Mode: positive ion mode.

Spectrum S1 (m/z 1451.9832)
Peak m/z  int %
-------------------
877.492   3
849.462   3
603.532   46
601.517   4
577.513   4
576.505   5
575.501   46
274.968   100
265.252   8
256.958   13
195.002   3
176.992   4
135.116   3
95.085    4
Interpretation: C79H146NaO17P2+; most likely C79H146O17P2 as [M+Na]+. No structure assigned. Class: Glycerophospholipids. RT 66.6 min.
Assigned peaks: 176.992 C3H7NaO5P+ | 256.958 C3H8NaO8P2+ | 265.252 C18H33O+ | 274.968 C3H10NaO9P2+

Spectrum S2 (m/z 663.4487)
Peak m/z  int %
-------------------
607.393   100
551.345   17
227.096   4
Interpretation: Ion formula C42H64O4P+; adduct and structure open. A better scan would help confirm this. RT 66.7 min.

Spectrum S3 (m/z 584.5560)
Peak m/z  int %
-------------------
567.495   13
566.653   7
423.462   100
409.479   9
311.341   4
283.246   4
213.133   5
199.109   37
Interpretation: Best ion formula, uncertain: C36H74NO4+. A better scan would help confirm this. RT 66.7 min.

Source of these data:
Organism: Homo sapiens
Acquired on: LTQ Orbitrap Velos
Preparation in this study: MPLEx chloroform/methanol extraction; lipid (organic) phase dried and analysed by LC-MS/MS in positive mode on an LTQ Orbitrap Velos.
Run details: time: 24 hours; treatment: MERS-CoV delta4b mutant infection; method: lipidomics, positive mode; material: Calu-3 2B4 cells
Data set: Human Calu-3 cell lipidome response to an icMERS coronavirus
